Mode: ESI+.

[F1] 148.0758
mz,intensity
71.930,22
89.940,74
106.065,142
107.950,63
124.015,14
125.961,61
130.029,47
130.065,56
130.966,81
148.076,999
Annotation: The ion is C9H10NO+. tR 3.0 min.

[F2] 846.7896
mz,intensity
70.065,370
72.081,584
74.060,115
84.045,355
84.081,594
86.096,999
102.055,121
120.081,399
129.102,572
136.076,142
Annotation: By mass alone: 136.076 C8H10NO+, 129.102 C6H13N2O+, 120.081 C8H10N+, 102.055 C4H8NO2+, 86.096 C5H12N+, 84.081 C5H10N+, 84.045 C4H6NO+, 74.060 C3H8NO+, 72.081 C4H10N+, 70.065 C4H8N+. Commonly read as 120.081 (phenylalanine immonium), 86.096 (leucine or isoleucine immonium), 84.081 (lysine or pipecolate immonium), though other structures fit. No confident formula. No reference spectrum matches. tR 4.2 min.

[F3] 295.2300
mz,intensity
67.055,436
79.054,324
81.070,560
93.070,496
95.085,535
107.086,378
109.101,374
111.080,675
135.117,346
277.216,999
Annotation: By mass alone: 95.085 C7H11+, 93.070 C7H9+, 81.070 C6H9+, 79.054 C6H7+, 67.055 C5H7+. No confident formula. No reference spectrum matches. tR 4.4 min.

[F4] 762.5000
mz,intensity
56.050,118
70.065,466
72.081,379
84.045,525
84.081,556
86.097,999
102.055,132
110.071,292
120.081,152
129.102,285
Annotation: By mass alone: 129.102 C6H13N2O+, 120.081 C8H10N+, 110.071 C5H8N3+, 102.055 C4H8NO2+, 86.097 C5H12N+, 84.081 C5H10N+, 84.045 C4H6NO+, 72.081 C4H10N+, 70.065 C4H8N+, 56.050 C3H6N+. Commonly read as 120.081 (phenylalanine immonium), 110.071 (histidine immonium), 86.097 (leucine or isoleucine immonium), though other structures fit. No confident formula. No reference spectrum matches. tR 4.5 min.

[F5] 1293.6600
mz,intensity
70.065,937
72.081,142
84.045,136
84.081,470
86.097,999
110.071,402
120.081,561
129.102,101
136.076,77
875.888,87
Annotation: By mass alone: 136.076 C8H10NO+, 129.102 C6H13N2O+, 120.081 C8H10N+, 110.071 C5H8N3+, 86.097 C5H12N+, 84.081 C5H10N+, 84.045 C4H6NO+, 72.081 C4H10N+, 70.065 C4H8N+. Commonly read as 120.081 (phenylalanine immonium), 110.071 (histidine immonium), 86.097 (leucine or isoleucine immonium), though other structures fit. No confident formula. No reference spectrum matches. tR 4.5 min.

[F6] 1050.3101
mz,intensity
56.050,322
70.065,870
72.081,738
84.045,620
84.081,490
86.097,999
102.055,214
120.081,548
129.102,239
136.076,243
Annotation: By mass alone: 136.076 C8H10NO+, 129.102 C6H13N2O+, 120.081 C8H10N+, 102.055 C4H8NO2+, 86.097 C5H12N+, 84.081 C5H10N+, 84.045 C4H6NO+, 72.081 C4H10N+, 70.065 C4H8N+, 56.050 C3H6N+. Commonly read as 136.076 (tyrosine immonium), 120.081 (phenylalanine immonium), 86.097 (leucine or isoleucine immonium), though other structures fit. No confident formula. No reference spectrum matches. tR 4.7 min.

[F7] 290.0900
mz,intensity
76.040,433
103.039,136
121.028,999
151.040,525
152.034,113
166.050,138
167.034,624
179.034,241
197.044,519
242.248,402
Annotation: By mass alone: 152.034 C7H6NO3+, 103.039 C4H7O3+, 76.040 C2H6NO2+. No confident formula. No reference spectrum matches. tR 5.1 min.

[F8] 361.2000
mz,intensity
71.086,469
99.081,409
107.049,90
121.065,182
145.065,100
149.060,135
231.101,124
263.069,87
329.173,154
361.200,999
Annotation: Precursor loses CH4O to 329.173. By mass alone: 121.065 C8H9O+, 107.049 C7H7O+, 99.081 C6H11O+, 71.086 C5H11+. Ranked ion formulas (unconfirmed): C21H29O5+ (61% of fragment height). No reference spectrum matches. tR 5.2 min.

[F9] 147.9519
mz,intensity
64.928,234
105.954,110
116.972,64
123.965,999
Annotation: Likely inorganic or metal-containing ion. tR 11.9 min.

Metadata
Organism: Mus musculus
Instrument: Q Exactive
Preparation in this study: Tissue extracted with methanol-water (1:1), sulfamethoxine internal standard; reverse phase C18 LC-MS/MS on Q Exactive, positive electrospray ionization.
This injection: material: uterus; extract: methanol-water (1:1); sex: female; method: C18 reverse phase, positive ESI, Q Exactive
Data set: ABX 3D Mouse Plates 17-21
Repository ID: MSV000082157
